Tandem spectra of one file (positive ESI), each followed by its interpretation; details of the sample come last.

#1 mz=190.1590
53.9610 = 2; 54.9778 = 2; 70.8935 = 3; 110.9394 = 3; 148.1121 = 22 C10H14N+;
149.0229 = 3; 190.1589 = 100 C13H20N+ precursor
Annotation: Ion formula probably C13H20N+. RT 0.1 min.

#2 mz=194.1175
58.0656 = 19 C3H8N+; 107.0492 = 2; 135.0439 = 61 C8H7O2+; 194.1175 = 100 C11H16NO2+ precursor
Annotation: Tentatively (4-carboxyphenyl)methyl-trimethylazanium, C[N+](C)(C)Cc1ccc(C(=O)O)cc1 (C11H16NO2, [M]+). RT 0.1 min.
Ranked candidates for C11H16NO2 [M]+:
0.58 (4-carboxyphenyl)methyl-trimethylazanium, C[N+](C)(C)Cc1ccc(C(=O)O)cc1
0.06 (3-carboxyphenyl)methyl-trimethylazanium, C[N+](C)(C)Cc1cccc(C(=O)O)c1
0.36 other

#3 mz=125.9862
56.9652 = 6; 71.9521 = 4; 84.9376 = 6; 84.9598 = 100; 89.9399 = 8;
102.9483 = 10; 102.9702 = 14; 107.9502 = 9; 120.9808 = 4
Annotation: Reads as inorganic or metal-containing ion. RT 0.1 min.

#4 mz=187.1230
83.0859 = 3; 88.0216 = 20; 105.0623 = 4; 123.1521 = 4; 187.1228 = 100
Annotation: Ion formula probably C12H15N2+. Another ion of the same compound would help confirm this. RT 0.1 min.

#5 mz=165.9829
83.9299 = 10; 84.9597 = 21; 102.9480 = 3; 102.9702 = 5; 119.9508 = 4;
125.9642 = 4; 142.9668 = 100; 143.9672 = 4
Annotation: Reads as inorganic or metal-containing ion. RT 0.1 min.

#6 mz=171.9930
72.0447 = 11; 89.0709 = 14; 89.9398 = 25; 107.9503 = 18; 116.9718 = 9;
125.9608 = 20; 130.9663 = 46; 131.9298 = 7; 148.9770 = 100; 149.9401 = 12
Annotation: Reads as inorganic or metal-containing ion. RT 0.2 min.

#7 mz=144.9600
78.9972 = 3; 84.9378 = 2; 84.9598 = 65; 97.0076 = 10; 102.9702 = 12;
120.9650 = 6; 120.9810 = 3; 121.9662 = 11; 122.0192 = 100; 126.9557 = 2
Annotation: Reads as inorganic or metal-containing ion. RT 0.2 min.

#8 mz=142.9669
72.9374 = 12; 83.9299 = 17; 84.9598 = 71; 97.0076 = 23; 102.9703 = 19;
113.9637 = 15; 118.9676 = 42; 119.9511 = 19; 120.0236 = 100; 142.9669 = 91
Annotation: Reads as inorganic or metal-containing ion. RT 0.3 min.

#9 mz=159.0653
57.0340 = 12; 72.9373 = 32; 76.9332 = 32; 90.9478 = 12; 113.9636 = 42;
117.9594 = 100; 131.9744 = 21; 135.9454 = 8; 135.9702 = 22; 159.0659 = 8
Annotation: Reads as inorganic or metal-containing ion. RT 0.3 min.

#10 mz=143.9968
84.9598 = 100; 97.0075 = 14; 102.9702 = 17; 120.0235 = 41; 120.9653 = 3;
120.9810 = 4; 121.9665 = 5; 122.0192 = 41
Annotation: Reads as inorganic or metal-containing ion. This scan alone may not settle the call. RT 0.3 min.

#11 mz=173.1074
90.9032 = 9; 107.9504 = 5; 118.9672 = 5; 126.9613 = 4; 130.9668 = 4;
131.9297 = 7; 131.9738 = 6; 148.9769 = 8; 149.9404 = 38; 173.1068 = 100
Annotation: Reads as inorganic or metal-containing ion. RT 0.5 min.

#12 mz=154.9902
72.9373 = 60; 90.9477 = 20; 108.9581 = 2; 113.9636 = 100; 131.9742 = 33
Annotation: Reads as inorganic or metal-containing ion. RT 0.5 min.

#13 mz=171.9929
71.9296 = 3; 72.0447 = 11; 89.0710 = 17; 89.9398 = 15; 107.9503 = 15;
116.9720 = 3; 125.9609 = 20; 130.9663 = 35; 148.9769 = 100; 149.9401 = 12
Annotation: Reads as inorganic or metal-containing ion. RT 0.6 min.

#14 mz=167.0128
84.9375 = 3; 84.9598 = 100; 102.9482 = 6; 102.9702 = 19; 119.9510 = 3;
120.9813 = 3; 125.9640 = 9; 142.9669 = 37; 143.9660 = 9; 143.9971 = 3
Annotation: Reads as inorganic or metal-containing ion. RT 0.6 min.

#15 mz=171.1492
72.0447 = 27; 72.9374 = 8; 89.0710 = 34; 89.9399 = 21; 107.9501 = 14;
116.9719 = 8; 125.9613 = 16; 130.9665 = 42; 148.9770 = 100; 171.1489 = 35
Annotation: Ion formula probably C9H19N2O+. Some main peaks are unassigned, so the spectrum may be mixed. RT 0.6 min.

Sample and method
Instrument: Q Exactive
Sample: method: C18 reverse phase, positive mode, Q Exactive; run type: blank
Study: CMI - SEED - Cecum Metabolomics
MassIVE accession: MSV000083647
